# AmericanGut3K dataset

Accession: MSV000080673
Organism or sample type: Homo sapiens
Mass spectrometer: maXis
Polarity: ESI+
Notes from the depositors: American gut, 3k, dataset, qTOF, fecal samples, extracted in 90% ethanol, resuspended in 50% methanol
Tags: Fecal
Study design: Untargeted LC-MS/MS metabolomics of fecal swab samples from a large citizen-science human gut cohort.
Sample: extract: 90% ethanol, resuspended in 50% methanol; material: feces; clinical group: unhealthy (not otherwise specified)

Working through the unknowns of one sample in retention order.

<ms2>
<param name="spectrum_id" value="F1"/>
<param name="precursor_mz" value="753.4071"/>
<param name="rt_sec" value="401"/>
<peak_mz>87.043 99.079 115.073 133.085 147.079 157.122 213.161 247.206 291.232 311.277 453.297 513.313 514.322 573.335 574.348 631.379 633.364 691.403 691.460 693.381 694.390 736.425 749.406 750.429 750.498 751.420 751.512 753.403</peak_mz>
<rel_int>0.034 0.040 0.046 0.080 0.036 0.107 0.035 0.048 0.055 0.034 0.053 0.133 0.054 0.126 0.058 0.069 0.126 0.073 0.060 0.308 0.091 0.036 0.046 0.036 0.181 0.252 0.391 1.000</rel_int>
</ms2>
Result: By mass alone: 157.122 C9H17O2+, 87.043 C4H7O2+.

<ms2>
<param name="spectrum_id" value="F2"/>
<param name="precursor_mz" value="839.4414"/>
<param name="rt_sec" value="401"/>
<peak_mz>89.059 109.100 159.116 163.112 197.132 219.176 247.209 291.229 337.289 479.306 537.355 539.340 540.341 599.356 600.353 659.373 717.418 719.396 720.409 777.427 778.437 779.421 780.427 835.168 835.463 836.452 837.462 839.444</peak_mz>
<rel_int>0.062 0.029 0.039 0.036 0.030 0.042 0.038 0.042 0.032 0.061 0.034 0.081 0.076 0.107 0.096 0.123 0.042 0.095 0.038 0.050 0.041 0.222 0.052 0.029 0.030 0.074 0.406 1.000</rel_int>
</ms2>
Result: By mass alone: 163.112 C11H15O+, 159.116 C12H15+, 109.100 C8H13+, 89.059 C4H9O2+. Commonly read as 89.059 (polyethylene glycol unit), though other structures fit.

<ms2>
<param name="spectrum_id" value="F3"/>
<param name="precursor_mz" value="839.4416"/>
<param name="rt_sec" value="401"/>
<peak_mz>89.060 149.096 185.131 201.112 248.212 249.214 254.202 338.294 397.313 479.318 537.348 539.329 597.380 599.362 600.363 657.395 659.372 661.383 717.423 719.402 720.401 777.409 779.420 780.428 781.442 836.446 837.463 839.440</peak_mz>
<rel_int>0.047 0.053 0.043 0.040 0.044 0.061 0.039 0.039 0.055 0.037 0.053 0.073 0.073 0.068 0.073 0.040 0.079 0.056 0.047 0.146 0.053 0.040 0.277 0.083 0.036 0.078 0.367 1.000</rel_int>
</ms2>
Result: Best ion formula, uncertain: C41H68NaO16+. This scan alone may not settle the call. (p = 0.79).
Peak assignments: 89.060 = C4H9O2+; 149.096 = C10H13O+; 185.131 = C14H17+; 201.112 = C10H17O4+; 248.212 = C17H28O+•; 254.202 = C19H26+•; 479.318 = C24H47O9+; 597.380 = C29H57O12+; 599.362 = C28H55O13+; 659.372 = C35H56NaO10+ loss of C6H12O6; 717.423 = C33H65O16+ loss of C8H3Na; 720.401 = C37H61NaO12+•; 779.420 = C41H63O14+ loss of H5NaO2; 780.428 = C41H64O14+•; 839.440 = precursor

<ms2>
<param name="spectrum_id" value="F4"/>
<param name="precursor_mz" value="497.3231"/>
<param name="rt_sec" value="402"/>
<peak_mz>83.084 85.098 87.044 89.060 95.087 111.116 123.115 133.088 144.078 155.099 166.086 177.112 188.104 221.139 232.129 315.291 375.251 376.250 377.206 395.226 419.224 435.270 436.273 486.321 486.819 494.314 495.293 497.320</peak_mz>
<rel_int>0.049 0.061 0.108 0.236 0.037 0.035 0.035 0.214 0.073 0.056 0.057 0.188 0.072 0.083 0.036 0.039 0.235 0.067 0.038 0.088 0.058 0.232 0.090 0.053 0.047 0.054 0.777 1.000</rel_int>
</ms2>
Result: Best ion formula, uncertain: C29H46NaO5+. Another ion of the same compound would help confirm this.

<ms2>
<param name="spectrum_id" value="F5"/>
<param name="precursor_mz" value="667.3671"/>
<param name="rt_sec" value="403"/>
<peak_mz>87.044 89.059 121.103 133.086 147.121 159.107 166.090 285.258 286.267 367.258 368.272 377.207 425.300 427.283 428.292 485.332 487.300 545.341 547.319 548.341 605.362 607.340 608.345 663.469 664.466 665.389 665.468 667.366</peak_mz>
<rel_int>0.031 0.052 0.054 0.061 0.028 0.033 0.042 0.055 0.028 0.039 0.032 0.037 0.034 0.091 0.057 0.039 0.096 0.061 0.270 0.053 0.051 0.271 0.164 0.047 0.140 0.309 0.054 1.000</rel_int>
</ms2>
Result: By mass alone: 133.086 C6H13O3+, 89.059 C4H9O2+, 87.044 C4H7O2+. Commonly read as 133.086 (polyethylene glycol unit), 89.059 (polyethylene glycol unit), though other structures fit.

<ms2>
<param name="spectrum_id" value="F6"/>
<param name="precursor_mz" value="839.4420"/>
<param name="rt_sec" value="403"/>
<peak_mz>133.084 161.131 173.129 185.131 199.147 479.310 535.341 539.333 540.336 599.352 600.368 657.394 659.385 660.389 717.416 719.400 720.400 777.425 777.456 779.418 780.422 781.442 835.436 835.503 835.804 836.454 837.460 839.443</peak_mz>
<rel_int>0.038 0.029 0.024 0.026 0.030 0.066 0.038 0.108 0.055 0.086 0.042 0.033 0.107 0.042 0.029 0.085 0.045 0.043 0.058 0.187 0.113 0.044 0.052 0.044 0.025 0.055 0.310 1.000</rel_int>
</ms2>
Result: Mass differences fit C2H4O2 to 779.418.

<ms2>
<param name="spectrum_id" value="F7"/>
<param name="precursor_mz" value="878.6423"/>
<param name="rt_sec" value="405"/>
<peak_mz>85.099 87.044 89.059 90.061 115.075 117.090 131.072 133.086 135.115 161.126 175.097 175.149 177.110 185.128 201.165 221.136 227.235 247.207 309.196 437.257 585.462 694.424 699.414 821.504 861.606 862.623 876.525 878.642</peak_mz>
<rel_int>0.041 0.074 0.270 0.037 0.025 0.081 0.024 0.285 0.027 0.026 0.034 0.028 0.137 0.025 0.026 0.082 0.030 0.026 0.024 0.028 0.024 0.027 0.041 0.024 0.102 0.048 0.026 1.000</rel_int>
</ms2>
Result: C43H92NO16+; most likely C43H88O16 as [M+NH4]+. No structure assigned. This scan alone may not settle the call. (p = 0.70).
Peak assignments: 87.044 = C4H7O2+; 89.059 = C4H9O2+; 115.075 = C6H11O2+; 117.090 = C6H13O2+; 133.086 = C6H13O3+; 135.115 = C10H15+; 175.097 = C11H13NO+•; 878.642 = precursor
Possible structures for C43H88O16 [M+NH4]+ (probability): 30% CCCCCCCCCCCCCOCCOCCOCCOCCOCCOCCOCCOCCOCCOCCOCCOCCOCCOCCOCCO; 70% something else

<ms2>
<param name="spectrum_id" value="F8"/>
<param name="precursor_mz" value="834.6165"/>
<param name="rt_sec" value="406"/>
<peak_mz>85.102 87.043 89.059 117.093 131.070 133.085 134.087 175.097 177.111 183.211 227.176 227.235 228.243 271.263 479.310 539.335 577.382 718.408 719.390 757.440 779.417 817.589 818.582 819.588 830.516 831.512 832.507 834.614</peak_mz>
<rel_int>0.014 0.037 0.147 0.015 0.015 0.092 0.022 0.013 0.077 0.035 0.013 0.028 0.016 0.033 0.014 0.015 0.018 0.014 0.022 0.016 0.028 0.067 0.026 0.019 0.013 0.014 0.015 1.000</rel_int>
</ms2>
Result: Best ion formula, uncertain: C41H88NO15+. (p = 0.68).
Peak assignments: 87.043 = C4H7O2+; 89.059 = C4H9O2+; 131.070 = C6H11O3+; 133.085 = C6H13O3+; 177.111 = C8H17O4+; 227.235 = C15H31O+; 818.582 = C40H84NO15+ loss of CH4; 834.614 = precursor
Possible structures for C41H84O15 [M+NH4]+ (probability): 32% CCCCCCCCCCCCCOCCOCCOCCOCCOCCOCCOCCOCCOCCOCCOCCOCCOCCOCCO; 5% CC(C)CCCCCCCCCCOCCOCCOCCOCCOCCOCCOCCOCCOCCOCCOCCOCCOCCOCCO; 63% something else

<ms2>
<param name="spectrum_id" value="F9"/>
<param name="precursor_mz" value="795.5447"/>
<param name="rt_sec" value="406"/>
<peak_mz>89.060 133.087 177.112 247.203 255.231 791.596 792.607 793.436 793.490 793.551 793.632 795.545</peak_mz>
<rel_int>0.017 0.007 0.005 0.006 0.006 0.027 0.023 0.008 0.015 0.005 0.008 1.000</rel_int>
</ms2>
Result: Best ion formula, uncertain: C39H80NaO14+. Another ion of the same compound would help confirm this.

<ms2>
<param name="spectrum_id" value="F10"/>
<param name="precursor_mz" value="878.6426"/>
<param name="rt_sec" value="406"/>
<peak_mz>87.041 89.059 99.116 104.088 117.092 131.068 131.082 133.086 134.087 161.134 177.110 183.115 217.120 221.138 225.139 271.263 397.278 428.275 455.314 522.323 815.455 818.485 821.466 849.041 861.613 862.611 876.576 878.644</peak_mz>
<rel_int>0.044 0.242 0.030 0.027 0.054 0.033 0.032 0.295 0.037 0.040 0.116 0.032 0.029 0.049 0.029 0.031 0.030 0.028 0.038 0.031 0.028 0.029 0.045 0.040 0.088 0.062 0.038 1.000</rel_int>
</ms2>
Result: Mass differences fit NH3 to 861.613. By mass alone: 133.086 C6H13O3+, 99.116 C7H15+, 89.059 C4H9O2+. Commonly read as 133.086 (polyethylene glycol unit), 89.059 (polyethylene glycol unit), though other structures fit.

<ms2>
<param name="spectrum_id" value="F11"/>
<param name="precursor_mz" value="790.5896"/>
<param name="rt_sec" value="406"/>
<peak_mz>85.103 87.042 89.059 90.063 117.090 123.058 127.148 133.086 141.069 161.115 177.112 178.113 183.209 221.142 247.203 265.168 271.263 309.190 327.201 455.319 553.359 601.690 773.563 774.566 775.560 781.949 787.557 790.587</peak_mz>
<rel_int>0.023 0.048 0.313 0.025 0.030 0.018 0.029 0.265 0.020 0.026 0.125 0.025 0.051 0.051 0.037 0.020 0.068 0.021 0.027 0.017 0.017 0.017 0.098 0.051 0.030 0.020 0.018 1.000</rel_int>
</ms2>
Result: Best ion formula, uncertain: C39H84NO14+. This scan alone may not settle the call. (p = 0.73).
Peak assignments: 89.059 = C4H9O2+; 117.090 = C6H13O2+; 127.148 = C9H19+; 133.086 = C6H13O3+; 141.069 = C11H9+; 177.112 = C8H17O4+; 183.209 = C13H27+; 271.263 = C17H35O2+; 309.190 = C14H29O7+; 327.201 = C14H31O8+; 455.319 = C22H47O9+; 790.587 = precursor
Possible structures for C39H80O14 [M+NH4]+ (probability): 13% CCCCCCCCCCCCCOCCOCCOCCOCCOCCOCCOCCOCCOCCOCCOCCOCCOCCO; 87% something else

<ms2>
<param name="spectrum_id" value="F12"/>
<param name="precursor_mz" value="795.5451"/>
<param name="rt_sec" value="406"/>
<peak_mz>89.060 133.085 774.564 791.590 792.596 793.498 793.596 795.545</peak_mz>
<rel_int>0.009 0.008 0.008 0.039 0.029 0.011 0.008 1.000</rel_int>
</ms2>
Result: Best ion formula, uncertain: C39H80NaO14+. Another ion of the same compound would help confirm this.

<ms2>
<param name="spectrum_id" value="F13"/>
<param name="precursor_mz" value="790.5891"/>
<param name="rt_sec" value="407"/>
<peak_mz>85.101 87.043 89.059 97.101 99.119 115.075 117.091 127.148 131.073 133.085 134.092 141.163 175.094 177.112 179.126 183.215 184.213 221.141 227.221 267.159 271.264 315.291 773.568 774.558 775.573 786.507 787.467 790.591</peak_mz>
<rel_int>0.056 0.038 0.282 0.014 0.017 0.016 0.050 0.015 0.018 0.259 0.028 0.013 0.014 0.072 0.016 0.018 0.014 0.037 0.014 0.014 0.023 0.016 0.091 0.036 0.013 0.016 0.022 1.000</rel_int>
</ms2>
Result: By mass alone: 133.085 C6H13O3+, 127.148 C9H19+, 117.091 C6H13O2+, 115.075 C6H11O2+, 97.101 C7H13+, 89.059 C4H9O2+, 87.043 C4H7O2+, 85.101 C6H13+. Commonly read as 133.085 (polyethylene glycol unit), 89.059 (polyethylene glycol unit), though other structures fit.

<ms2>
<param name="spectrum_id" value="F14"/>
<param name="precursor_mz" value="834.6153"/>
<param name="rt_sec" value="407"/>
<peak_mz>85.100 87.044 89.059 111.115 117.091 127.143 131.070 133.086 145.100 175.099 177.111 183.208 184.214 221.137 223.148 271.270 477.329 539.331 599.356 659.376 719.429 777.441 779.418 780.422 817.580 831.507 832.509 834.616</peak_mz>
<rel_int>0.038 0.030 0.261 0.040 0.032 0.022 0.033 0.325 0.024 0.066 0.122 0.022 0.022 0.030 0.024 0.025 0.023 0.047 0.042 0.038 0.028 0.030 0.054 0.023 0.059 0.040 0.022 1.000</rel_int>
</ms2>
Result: Best ion formula, uncertain: C41H88NO15+. (p = 0.68).
Peak assignments: 85.100 = C6H13+; 87.044 = C4H7O2+; 89.059 = C4H9O2+; 117.091 = C6H13O2+; 131.070 = C6H11O3+; 133.086 = C6H13O3+; 145.100 = C11H13+; 175.099 = C11H13NO+•; 177.111 = C8H17O4+; 221.137 = C10H21O5+; 834.616 = precursor

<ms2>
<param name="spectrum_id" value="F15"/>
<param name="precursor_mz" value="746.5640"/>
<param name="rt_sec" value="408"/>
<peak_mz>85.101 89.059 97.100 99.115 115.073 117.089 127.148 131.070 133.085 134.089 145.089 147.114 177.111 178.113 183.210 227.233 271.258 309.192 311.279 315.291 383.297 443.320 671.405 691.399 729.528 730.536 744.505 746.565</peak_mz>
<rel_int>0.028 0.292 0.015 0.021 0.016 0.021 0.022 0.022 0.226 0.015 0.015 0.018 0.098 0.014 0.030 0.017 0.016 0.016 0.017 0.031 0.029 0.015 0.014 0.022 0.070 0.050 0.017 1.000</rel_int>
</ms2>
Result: By mass alone: 133.085 C6H13O3+, 127.148 C9H19+, 97.100 C7H13+, 89.059 C4H9O2+, 85.101 C6H13+. Commonly read as 133.085 (polyethylene glycol unit), 89.059 (polyethylene glycol unit), though other structures fit.

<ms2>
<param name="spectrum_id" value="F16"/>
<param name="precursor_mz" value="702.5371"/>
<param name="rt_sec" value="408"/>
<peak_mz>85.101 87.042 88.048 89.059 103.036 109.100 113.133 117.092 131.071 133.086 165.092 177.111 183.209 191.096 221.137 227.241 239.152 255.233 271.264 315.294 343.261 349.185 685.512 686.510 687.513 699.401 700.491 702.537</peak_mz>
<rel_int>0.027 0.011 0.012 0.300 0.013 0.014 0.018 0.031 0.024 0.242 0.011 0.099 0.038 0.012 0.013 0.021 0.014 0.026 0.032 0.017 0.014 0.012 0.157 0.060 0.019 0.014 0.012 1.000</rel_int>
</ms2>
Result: C35H76NO12+; most likely C35H72O12 as [M+NH4]+. No structure assigned. This scan alone may not settle the call. (p = 0.70).
Peak assignments: 85.101 = C6H13+; 89.059 = C4H9O2+; 133.086 = C6H13O3+; 177.111 = C8H17O4+; 221.137 = C10H21O5+; 343.261 = C23H35O2+; 702.537 = precursor
Possible structures for C35H72O12 [M+NH4]+ (probability): 13% CCCCCCCCCCCCCOCCOCCOCCOCCOCCOCCOCCOCCOCCOCCOCCO; 5% CC(C)CCCCCCCCCCOCCOCCOCCOCCOCCOCCOCCOCCOCCOCCOCCO; 82% something else

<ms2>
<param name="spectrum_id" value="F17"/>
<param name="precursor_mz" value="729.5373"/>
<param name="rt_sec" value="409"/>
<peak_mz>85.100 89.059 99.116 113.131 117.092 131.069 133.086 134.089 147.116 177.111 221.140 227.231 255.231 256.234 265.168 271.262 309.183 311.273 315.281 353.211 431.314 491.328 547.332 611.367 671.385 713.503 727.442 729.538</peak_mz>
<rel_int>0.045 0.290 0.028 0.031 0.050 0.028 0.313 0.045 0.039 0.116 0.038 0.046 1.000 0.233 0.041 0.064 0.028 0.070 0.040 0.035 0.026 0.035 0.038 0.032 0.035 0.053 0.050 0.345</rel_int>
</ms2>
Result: C37H77O13+; most likely C37H76O13 as [M+H]+. No structure assigned. (p = 0.72).
Peak assignments: 89.059 = C4H9O2+; 133.086 = C6H13O3+; 177.111 = C8H17O4+; 255.231 = C16H31O2+; 271.262 = C17H35O2+; 311.273 = C23H35+; 713.503 = C36H73O13+ loss of CH4; 729.538 = precursor
Possible structures for C37H76O13 [M+H]+ (probability): 30% CCCCCCCCCCCCCOCCOCCOCCOCCOCCOCCOCCOCCOCCOCCOCCOCCO; 70% something else

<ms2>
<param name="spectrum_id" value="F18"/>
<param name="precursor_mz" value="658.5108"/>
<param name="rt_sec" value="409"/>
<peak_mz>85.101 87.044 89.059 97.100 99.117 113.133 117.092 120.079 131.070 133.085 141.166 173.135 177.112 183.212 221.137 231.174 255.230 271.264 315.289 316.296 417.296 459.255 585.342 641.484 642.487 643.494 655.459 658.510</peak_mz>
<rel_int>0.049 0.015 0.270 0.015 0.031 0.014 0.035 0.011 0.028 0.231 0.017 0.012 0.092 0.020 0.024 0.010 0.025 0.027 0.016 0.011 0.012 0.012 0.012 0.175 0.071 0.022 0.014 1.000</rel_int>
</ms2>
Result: [M+NH4]+ of C33H68O11; a weak lead is C13-Alcohol-10-ethoxylate, CCCCCCCCCCCCCOCCOCCOCCOCCOCCOCCOCCOCCOCCOCCO or something close to it. (p = 0.52).
Peak assignments: 85.101 = C6H13+; 87.044 = C4H7O2+; 89.059 = C4H9O2+; 97.100 = C7H13+; 99.117 = C7H15+; 113.133 = C8H17+; 131.070 = C6H11O3+; 133.085 = C6H13O3+; 177.112 = C8H17O4+; 221.137 = C10H21O5+; 255.230 = C16H31O2+; 315.289 = C19H39O3+; 658.510 = precursor
Possible structures for C33H68O11 [M+NH4]+ (probability): 40% C13-Alcohol-10-ethoxylate, CCCCCCCCCCCCCOCCOCCOCCOCCOCCOCCOCCOCCOCCOCCO; 7% CC(C)CCCCCCCCCCOCCOCCOCCOCCOCCOCCOCCOCCOCCOCCO; 53% something else

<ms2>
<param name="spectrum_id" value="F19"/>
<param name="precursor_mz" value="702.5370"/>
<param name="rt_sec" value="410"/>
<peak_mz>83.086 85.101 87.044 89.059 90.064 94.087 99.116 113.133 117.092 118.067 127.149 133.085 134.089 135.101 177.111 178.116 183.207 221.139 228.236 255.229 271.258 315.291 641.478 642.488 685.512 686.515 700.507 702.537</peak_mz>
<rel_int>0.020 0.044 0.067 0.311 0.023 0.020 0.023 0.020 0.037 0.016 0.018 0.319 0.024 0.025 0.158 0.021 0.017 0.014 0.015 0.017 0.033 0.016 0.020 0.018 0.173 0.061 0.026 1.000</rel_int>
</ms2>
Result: [M+NH4]+ of C35H72O12; a weak lead is CCCCCCCCCCCCCOCCOCCOCCOCCOCCOCCOCCOCCOCCOCCOCCO or something close to it. (p = 0.51).
Peak assignments: 83.086 = C6H11+; 85.101 = C6H13+; 87.044 = C4H7O2+; 89.059 = C4H9O2+; 99.116 = C7H15+; 113.133 = C8H17+; 133.085 = C6H13O3+; 135.101 = C6H15O3+; 177.111 = C8H17O4+; 702.537 = precursor
Possible structures for C35H72O12 [M+NH4]+ (probability): 41% CCCCCCCCCCCCCOCCOCCOCCOCCOCCOCCOCCOCCOCCOCCOCCO; 7% CC(C)CCCCCCCCCCOCCOCCOCCOCCOCCOCCOCCOCCOCCOCCOCCO; 52% something else
